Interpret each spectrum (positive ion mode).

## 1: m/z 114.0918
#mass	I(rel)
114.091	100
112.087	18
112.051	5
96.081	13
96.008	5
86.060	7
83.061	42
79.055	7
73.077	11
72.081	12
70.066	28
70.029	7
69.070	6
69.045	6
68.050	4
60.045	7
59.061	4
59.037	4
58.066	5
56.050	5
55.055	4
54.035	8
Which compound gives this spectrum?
Likely formula C6H11NO ([M+H]+, ion C6H12NO+). Observed at 5.4 min.
Peak assignments: 54.035 = C3H4N+ | 55.055 = C4H7+ | 56.050 = C3H6N+ | 58.066 = C3H8N+ | 60.045 = C2H6NO+ | 68.050 = C4H6N+ | 69.070 = C5H9+ | 70.029 = C3H4NO+ | 70.066 = C4H8N+ | 72.081 = C4H10N+ | 79.055 = C6H7+ | 86.060 = C4H8NO+ | 96.081 = C6H10N+ | 114.091 = C6H12NO+ precursor
Chance of each structure for C6H11NO [M+H]+: Caprolactam, OC1=NCCCCC1 (0.07) | 3-iminohexan-2-one, CCCC(=N)C(C)=O (0.04) | none of these (0.89)

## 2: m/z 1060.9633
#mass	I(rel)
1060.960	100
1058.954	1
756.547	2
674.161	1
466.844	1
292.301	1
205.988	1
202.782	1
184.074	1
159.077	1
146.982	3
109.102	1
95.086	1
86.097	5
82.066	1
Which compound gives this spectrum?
By mass alone: 159.077 C6H11N2O3+, 109.102 C8H13+, 95.086 C7H11+, 86.097 C5H12N+, 82.066 C5H8N+. Observed at 5.5 min.

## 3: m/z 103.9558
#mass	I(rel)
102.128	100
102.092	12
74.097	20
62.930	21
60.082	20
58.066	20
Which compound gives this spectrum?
Unassigned. Observed at 5.5 min.

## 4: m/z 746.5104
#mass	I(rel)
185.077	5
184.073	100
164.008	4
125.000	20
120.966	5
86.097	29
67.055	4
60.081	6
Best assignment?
Best ion formula, uncertain: C41H74NNaO7P+. Class: Glycerophospholipids. This ion alone may not settle the call. Observed at 5.6 min.
Peak assignments: 60.081 = C3H10N+ | 67.055 = C5H7+ | 86.097 = C5H12N+ | 164.008 = C2H8NNaO4P+

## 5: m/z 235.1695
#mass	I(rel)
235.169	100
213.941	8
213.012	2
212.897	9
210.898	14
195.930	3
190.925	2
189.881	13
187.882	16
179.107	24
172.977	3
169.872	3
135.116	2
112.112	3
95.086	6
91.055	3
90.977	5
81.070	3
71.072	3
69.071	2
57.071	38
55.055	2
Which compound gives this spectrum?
Likely formula C15H22O2 ([M+H]+, ion C15H23O2+). Observed at 5.7 min.
Peak assignments: 55.055 = C4H7+ | 57.071 = C4H9+ | 69.071 = C5H9+ | 81.070 = C6H9+ | 91.055 = C7H7+ | 95.086 = C7H11+ | 135.116 = C10H15+ | 179.107 = C11H15O2+ | 235.169 = C15H23O2+ precursor
Chance of each structure for C15H22O2 [M+H]+: Petasol, C=C(C)C1CC2(C)C(=CC1=O)CCC(O)C2C (0.24) | 3,5-Ditert-butyl-4-hydroxybenzaldehyde, CC(C)(C)c1cc(C=O)cc(C(C)(C)C)c1O (0.11) | 3,5-Di-tert-butylsalicylaldehyde, CC(C)(C)c1cc(C=O)c(O)c(C(C)(C)C)c1 (0.06) | none of these (0.59)

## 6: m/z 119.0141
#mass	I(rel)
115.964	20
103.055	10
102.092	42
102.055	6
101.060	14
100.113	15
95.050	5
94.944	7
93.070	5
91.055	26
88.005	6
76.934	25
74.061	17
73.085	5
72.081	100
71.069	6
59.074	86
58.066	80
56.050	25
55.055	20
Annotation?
By mass alone: 56.050 C3H6N+. Observed at 5.7 min.

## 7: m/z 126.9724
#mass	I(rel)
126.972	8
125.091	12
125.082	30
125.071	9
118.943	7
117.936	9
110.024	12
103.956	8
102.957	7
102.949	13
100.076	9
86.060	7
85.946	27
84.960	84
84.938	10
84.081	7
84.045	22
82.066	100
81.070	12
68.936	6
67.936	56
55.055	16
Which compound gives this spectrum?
Likely inorganic or metal-containing ion. A better scan would help confirm this. Observed at 5.8 min.

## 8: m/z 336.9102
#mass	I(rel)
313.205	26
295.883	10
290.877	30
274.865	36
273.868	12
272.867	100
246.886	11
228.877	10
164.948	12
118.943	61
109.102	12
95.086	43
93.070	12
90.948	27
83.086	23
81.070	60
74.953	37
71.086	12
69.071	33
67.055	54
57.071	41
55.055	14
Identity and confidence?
By mass alone: 109.102 C8H13+, 95.086 C7H11+, 93.070 C7H9+, 83.086 C6H11+, 81.070 C6H9+, 71.086 C5H11+, 69.071 C5H9+, 67.055 C5H7+, 57.071 C4H9+, 55.055 C4H7+. Observed at 5.8 min.

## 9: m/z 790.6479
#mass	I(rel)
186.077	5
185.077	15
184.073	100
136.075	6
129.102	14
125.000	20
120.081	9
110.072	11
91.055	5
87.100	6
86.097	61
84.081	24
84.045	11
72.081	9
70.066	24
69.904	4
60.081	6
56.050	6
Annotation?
By mass alone: 120.081 C8H10N+, 110.072 C5H8N3+, 86.097 C5H12N+, 84.081 C5H10N+, 84.045 C4H6NO+, 72.081 C4H10N+, 70.066 C4H8N+, 60.081 C3H10N+, 56.050 C3H6N+. Observed at 5.9 min.

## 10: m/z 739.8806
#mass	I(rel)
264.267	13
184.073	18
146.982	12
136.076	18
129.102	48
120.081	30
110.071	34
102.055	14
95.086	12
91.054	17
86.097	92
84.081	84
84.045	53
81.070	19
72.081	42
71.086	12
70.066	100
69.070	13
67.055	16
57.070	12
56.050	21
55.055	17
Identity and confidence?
By mass alone: 120.081 C8H10N+, 110.071 C5H8N3+, 102.055 C4H8NO2+, 95.086 C7H11+, 91.054 C7H7+, 86.097 C5H12N+, 84.081 C5H10N+, 84.045 C4H6NO+, 81.070 C6H9+, 72.081 C4H10N+, 71.086 C5H11+, 70.066 C4H8N+, 69.070 C5H9+, 67.055 C5H7+, 57.070 C4H9+, 56.050 C3H6N+, 55.055 C4H7+. Observed at 5.9 min.

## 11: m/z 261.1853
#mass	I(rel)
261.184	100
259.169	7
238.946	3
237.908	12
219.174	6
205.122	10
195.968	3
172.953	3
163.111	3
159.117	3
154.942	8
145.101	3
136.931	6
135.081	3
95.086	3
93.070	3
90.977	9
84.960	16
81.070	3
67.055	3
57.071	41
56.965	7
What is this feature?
Best ion formula, uncertain: C17H25O2+. Observed at 5.9 min.

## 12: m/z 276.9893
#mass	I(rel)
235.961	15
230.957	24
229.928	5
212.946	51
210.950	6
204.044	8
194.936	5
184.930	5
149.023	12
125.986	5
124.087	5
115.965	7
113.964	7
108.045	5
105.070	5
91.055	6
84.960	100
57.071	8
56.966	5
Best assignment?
By mass alone: 57.071 C4H9+. Observed at 5.9 min.

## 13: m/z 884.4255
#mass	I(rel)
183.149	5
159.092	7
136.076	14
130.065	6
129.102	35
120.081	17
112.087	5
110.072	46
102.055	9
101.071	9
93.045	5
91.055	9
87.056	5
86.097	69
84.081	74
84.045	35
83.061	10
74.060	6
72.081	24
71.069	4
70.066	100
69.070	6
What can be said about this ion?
By mass alone: 159.092 C10H11N2+, 130.065 C9H8N+, 120.081 C8H10N+, 112.087 C5H10N3+, 110.072 C5H8N3+, 102.055 C4H8NO2+, 101.071 C4H9N2O+, 91.055 C7H7+, 87.056 C3H7N2O+, 86.097 C5H12N+, 84.081 C5H10N+, 84.045 C4H6NO+, 83.061 C4H7N2+, 74.060 C3H8NO+, 72.081 C4H10N+, 70.066 C4H8N+, 69.070 C5H9+. Observed at 5.9 min.

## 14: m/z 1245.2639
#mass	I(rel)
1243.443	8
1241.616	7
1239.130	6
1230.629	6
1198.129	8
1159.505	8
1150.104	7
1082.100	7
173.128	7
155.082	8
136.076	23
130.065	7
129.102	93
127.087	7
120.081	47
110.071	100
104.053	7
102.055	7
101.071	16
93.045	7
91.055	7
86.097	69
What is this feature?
By mass alone: 130.065 C9H8N+, 120.081 C8H10N+, 110.071 C5H8N3+, 102.055 C4H8NO2+, 101.071 C4H9N2O+, 93.045 C5H5N2+, 91.055 C7H7+, 86.097 C5H12N+. Observed at 6.0 min.

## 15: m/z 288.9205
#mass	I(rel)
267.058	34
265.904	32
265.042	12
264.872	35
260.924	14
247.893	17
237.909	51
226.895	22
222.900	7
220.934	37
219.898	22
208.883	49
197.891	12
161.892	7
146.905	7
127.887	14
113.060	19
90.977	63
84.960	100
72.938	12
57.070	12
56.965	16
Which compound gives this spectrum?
Likely inorganic or metal-containing ion. Observed at 6.0 min.

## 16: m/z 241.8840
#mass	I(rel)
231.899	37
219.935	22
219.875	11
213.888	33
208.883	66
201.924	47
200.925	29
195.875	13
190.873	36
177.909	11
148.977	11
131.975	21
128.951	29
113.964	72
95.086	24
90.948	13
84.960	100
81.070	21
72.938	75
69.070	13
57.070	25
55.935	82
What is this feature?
Likely inorganic or metal-containing ion. Observed at 6.1 min.

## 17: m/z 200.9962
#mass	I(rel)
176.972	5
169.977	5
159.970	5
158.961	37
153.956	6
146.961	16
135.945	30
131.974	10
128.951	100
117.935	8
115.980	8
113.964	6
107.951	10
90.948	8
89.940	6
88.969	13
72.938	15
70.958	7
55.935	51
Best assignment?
Likely inorganic or metal-containing ion. Observed at 6.2 min.

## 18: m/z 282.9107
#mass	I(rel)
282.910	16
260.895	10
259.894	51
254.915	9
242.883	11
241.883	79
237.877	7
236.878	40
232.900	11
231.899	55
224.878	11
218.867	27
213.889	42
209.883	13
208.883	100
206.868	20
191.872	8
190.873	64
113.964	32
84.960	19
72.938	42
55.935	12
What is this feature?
Likely inorganic or metal-containing ion. Observed at 6.2 min.

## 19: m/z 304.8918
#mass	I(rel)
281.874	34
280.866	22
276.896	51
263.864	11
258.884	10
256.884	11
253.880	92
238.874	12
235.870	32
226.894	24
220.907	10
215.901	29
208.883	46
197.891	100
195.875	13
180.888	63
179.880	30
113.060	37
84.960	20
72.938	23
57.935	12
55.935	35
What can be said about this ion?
Likely inorganic or metal-containing ion. Observed at 6.3 min.

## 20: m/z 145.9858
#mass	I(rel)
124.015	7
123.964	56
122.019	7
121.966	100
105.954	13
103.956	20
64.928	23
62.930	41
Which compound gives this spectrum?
Likely inorganic or metal-containing ion. Observed at 6.3 min.

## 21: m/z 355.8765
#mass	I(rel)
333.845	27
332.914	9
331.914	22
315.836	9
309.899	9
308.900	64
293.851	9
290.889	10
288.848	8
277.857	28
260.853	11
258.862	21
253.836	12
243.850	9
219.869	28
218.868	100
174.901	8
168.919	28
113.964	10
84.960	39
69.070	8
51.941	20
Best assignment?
Likely inorganic or metal-containing ion. Observed at 6.3 min.

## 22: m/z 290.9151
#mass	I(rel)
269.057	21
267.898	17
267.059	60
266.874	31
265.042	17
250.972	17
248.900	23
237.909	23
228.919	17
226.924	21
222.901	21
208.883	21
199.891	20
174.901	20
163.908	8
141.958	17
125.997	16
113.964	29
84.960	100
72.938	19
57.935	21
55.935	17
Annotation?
Likely inorganic or metal-containing ion. Observed at 6.3 min.

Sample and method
MS platform: Q Exactive Plus
Method: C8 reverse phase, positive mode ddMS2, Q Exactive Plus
Run type: pooled QC
Study: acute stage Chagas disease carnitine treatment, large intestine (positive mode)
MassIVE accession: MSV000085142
